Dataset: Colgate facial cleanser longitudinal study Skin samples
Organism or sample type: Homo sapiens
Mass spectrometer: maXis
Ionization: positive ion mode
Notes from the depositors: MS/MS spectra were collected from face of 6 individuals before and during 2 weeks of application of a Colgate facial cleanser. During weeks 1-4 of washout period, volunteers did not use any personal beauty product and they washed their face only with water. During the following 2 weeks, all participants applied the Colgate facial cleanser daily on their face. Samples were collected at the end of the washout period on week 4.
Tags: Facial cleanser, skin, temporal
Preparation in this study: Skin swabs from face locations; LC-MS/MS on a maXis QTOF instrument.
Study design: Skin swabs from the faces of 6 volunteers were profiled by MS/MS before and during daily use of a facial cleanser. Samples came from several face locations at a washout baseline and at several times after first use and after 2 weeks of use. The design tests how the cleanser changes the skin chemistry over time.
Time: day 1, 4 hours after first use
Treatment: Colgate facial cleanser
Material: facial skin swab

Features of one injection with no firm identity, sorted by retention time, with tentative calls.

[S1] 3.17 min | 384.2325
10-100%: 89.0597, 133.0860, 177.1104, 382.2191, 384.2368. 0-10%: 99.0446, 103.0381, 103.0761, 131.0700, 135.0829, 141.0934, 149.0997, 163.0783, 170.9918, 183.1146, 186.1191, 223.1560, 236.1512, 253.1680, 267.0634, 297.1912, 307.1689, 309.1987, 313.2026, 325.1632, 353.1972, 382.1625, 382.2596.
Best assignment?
Mass differences fit C2H5NO2 to 309.1987. Ion formula probably C18H35NNaO6+. Another ion of the same compound would help confirm this.

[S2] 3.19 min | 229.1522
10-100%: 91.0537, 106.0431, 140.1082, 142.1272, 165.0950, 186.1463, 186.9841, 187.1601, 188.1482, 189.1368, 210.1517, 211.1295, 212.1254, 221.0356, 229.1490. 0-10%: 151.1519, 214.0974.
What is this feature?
Mass differences fit NH3 to 212.1254, HNCO to 186.1463.

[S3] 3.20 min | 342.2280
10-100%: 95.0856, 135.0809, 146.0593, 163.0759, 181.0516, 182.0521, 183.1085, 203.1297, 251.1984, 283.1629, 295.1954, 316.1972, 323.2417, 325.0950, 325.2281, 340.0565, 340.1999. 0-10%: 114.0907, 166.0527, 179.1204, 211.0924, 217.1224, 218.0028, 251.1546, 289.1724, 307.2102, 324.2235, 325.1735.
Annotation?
Ion formula probably C18H32NO5+. A better scan would help confirm this.

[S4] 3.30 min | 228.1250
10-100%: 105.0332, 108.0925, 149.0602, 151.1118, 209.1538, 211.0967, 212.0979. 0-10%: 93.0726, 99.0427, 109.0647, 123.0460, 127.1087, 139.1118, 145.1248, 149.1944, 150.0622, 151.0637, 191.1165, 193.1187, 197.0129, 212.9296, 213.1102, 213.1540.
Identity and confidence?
[M+NH4]+ of C11H14O4, probably 2-(2-Hydroxyethoxy)ethyl benzoate, O=C(OCCOCCO)c1ccccc1. Likely class: Benzene and substituted derivatives. Estimated probability 0.73.
Structure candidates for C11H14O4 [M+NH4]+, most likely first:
2-(2-Hydroxyethoxy)ethyl benzoate, O=C(OCCOCCO)c1ccccc1, p=73%
none of these, p=27%

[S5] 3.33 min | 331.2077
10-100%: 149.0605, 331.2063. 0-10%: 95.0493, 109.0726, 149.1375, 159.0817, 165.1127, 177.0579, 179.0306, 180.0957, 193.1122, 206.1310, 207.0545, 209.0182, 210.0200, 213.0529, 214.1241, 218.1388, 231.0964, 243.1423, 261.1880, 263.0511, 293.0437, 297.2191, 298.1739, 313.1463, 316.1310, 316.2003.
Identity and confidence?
Mass differences fit H2S to 297.2191.

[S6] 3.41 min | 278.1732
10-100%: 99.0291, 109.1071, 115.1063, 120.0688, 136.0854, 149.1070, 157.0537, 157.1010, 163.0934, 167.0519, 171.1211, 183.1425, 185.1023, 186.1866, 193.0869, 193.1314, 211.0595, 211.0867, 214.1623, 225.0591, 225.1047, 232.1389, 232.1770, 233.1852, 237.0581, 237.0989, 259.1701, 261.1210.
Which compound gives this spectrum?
Ion formula probably C16H24NO3+. A better scan would help confirm this. Some main peaks are unassigned, so the spectrum may be mixed.

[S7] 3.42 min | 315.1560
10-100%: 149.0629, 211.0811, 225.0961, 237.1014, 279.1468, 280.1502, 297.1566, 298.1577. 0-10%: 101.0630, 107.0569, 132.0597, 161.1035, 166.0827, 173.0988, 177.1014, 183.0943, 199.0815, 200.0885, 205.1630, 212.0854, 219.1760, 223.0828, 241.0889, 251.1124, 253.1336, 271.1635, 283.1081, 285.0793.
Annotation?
Ion formula C19H23O4+; adduct and structure open. A better scan would help confirm this. Some main peaks are unassigned, so the spectrum may be mixed.

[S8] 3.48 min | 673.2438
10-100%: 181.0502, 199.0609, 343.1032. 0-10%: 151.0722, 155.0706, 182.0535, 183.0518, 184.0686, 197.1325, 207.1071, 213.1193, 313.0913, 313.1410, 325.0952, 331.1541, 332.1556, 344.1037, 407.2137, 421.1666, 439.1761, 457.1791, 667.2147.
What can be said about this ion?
Ion C34H41O14+, likely [M+H]+ of C34H40O14; structure open. Likely class: Tannins. Estimated probability 0.85.

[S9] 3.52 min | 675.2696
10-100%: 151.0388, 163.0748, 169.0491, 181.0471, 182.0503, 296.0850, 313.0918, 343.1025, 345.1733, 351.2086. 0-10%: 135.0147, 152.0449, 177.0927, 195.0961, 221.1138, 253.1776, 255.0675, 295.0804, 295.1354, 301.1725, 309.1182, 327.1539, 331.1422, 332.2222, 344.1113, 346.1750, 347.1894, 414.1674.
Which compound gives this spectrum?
Ion formula probably C34H43O14+. A better scan would help confirm this. Estimated probability 0.87.
Structure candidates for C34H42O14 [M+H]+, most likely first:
COc1cc(CC(CO)C(CO)Cc2ccc(OC3OC(COC(=O)c4ccc(O)c(OC)c4)C(O)C(O)C3O)c(OC)c2)ccc1O, p=16%
none of these, p=84%

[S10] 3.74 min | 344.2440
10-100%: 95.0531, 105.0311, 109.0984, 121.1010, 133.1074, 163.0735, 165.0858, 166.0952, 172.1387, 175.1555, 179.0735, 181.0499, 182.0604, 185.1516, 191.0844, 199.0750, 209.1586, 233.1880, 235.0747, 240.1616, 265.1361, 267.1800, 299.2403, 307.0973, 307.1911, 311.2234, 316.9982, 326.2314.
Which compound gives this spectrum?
Ion formula probably C18H34NO5+. A better scan would help confirm this.

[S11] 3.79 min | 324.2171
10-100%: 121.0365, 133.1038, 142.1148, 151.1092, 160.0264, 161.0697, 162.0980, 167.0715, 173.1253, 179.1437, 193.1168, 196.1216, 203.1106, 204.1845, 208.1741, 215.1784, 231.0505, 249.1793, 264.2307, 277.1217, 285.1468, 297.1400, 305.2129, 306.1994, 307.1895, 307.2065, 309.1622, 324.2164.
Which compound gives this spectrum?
Mass differences fit NH3 to 307.1895. Assigned ions: 307.1895 C18H27O4+, 215.1784 C16H23+, 179.1437 C12H19O+. Ion formula probably C18H30NO4+. Some main peaks are unassigned, so the spectrum may be mixed.

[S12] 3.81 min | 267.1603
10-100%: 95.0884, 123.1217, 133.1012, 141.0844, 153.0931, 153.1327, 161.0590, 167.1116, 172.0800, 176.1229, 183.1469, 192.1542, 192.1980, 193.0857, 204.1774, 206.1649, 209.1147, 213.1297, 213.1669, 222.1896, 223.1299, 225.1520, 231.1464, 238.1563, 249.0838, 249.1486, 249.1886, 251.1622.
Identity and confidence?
Mass differences fit H2O to 249.1486, 3 H2O to 213.1297. Small ions: 133.1012 C10H13+.

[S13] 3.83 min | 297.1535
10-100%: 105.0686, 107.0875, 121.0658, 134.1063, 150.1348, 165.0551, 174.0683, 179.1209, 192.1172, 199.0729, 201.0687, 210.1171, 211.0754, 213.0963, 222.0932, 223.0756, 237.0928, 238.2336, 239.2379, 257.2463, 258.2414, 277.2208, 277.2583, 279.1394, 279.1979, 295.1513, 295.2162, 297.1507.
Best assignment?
Small ions: 121.0658 C8H9O+.

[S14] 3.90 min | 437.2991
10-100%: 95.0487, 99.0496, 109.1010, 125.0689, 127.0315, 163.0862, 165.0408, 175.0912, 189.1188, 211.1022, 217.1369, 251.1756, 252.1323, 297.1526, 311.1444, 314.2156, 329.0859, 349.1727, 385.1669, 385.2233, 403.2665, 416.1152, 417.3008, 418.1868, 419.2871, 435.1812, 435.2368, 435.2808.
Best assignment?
Mass differences fit H2O to 419.2871. Small ions: 109.1010 C8H13+.

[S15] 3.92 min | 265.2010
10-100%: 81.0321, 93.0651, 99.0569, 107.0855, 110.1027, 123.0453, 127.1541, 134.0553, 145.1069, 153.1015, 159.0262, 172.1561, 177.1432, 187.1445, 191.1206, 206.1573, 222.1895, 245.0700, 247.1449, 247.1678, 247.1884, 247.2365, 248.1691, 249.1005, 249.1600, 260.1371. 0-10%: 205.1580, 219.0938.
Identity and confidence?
Small ions: 145.1069 C5H13N4O+.

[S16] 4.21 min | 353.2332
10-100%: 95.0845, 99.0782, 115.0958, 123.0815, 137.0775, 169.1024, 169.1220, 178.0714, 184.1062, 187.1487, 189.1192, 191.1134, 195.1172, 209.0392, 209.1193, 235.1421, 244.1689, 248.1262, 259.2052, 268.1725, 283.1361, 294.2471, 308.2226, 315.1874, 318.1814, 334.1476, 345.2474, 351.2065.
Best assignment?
Small ions: 123.0815 C8H11O+.

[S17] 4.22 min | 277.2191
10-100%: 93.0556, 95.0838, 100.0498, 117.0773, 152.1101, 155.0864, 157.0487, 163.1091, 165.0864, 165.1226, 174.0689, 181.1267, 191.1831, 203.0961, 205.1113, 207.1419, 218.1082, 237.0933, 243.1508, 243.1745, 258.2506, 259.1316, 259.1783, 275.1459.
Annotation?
Not annotated.

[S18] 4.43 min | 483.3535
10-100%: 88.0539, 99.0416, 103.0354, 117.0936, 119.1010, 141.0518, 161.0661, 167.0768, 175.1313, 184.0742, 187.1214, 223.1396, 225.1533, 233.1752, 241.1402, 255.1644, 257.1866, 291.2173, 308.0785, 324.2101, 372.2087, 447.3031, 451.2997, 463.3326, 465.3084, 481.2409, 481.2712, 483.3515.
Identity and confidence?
Tentatively PPG (8), CC(O)COC(C)COC(C)COC(C)COC(C)COC(C)COC(C)COC(C)CO (C24H50O9, [M+H]+). Some main peaks are unassigned, so the spectrum may be mixed.

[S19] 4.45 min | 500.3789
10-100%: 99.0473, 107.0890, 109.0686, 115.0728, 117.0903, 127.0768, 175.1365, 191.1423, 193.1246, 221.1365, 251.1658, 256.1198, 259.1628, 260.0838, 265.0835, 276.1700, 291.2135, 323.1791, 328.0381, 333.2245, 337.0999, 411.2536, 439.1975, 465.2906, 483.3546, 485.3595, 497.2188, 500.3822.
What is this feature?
Mass differences fit NH3 to 483.3546. Ion formula probably C24H54NO9+. Another ion of the same compound would help confirm this.
